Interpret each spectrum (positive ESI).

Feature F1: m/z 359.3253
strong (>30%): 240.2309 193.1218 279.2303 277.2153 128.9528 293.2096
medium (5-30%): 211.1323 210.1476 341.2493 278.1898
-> No formula scored well. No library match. RT 499 s.

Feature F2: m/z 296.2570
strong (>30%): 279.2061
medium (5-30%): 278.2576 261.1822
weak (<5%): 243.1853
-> Tentative composition C18H34NO2+. Much of the strong signal is not assigned to this ion. RT 512 s.

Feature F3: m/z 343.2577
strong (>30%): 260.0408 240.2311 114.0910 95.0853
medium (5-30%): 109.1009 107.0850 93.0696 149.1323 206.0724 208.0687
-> Fragments with one fitting formula: 149.1323 C11H17+, 114.0910 C6H12NO+, 109.1009 C8H13+, 107.0850 C8H11+, 95.0853 C7H11+, 93.0696 C7H9+. No formula scored well. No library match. RT 523 s.

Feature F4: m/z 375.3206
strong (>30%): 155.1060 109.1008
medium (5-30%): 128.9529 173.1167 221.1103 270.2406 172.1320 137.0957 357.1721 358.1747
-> Fragments with one fitting formula: 173.1167 C9H17O3+, 155.1060 C9H15O2+, 137.0957 C9H13O+, 109.1008 C8H13+. Ranked ion formulas (unconfirmed): C20H43N2O4+, score 0.10. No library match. RT 525 s.

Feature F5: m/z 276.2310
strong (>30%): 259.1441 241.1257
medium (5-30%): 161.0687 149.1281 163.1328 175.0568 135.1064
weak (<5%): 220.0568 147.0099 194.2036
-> Composition C18H30NO+; not identified further. A better scan would help confirm this. Much of the strong signal is not assigned to this ion. RT 520 s.

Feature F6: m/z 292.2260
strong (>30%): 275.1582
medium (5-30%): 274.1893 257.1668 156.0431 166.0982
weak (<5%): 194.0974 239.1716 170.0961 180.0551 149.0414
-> Tentative composition C18H30NO2+. Much of the strong signal is not assigned to this ion. RT 536 s.

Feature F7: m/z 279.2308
strong (>30%): 279.2299 [C18H31O2+ (precursor)] 262.2237
medium (5-30%): 95.0853 [C7H11+] 244.2131 109.1009 [C8H13+] 123.1164 [C9H15+] 261.2208 [C18H29O+] 137.1319 [C10H17+] 135.1163 [C10H15+] 121.1008 [C9H13+]
-> Composition C18H31O2+; not identified further. (p = 1.00). RT 523 s.

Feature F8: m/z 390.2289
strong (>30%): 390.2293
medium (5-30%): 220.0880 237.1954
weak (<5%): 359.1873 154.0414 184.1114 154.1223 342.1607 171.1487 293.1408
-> Mass differences fit CH5N to 359.1873. Fragments with one fitting formula: 154.1223 C9H16NO+. Ranked ion formulas (unconfirmed): C22H33ClN3O+, score 0.28. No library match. RT 504 s.

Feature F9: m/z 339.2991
strong (>30%): 183.1481 [C10H19N2O+] 168.1741 [C11H22N+] 128.9528 95.0852 [C7H11+]
medium (5-30%): 154.1581 [C10H20N+] 109.1007 [C8H13+] 164.1058 [C10H14NO+] 321.2538 97.1009 [C7H13+] 121.1008 [C9H13+]
-> Tentative composition C20H39N2O2+. A better scan would help confirm this. (p = 0.82). RT 521 s.
Ranked candidates for C20H35NO2 [M+NH4]+: 0.19 rosiptor, C=C1CCC2C(CN)C(C3(C)CCC(O)CC3CO)CCC12C; 0.04 N-hydroxyicosa-8,11,14-trienamide, CCCCCC=CCC=CCC=CCCCCCCC(=O)NO; 0.77 none of these

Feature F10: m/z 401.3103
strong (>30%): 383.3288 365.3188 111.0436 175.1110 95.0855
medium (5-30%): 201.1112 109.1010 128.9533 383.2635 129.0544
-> Fragments with one fitting formula: 129.0544 C6H9O3+, 111.0436 C6H7O2+, 109.1010 C8H13+, 95.0855 C7H11+. No formula scored well. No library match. RT 483 s.

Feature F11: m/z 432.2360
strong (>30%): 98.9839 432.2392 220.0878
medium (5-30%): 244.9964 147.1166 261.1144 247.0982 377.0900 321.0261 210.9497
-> Tentative composition C24H34NO6+. A better scan would help confirm this. RT 500 s.

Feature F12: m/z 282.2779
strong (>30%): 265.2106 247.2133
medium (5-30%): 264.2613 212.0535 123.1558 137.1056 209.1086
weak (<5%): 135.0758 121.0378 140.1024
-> Tentative composition C18H36NO+. A better scan would help confirm this. Much of the strong signal is not assigned to this ion. RT 509 s.

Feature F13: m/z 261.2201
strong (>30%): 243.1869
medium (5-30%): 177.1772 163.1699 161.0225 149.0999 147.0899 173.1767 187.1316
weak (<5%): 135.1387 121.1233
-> Composition C18H29O+; not identified further. A better scan would help confirm this. Much of the strong signal is not assigned to this ion. RT 476 s.

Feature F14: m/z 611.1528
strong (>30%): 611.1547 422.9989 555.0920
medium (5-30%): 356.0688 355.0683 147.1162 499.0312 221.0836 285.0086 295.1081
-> Mass differences fit C4H8 to 555.0920. Fragments with one fitting formula: 147.1162 C11H15+. No formula scored well. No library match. RT 506 s.

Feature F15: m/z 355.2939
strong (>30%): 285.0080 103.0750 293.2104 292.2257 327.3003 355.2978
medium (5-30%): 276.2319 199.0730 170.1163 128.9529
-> Likely siloxane background ion. (p = 0.95). RT 497 s.

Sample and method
Source: Mus musculus
MS platform: LTQ Orbitrap Velos
Strain: C57BL/6J
Time: 4 days
Material: brain cortex
Method: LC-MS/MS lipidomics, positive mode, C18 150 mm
Extract: MPLEx chloroform/methanol, lipid phase
Treatment: mock (PBS)
Dataset: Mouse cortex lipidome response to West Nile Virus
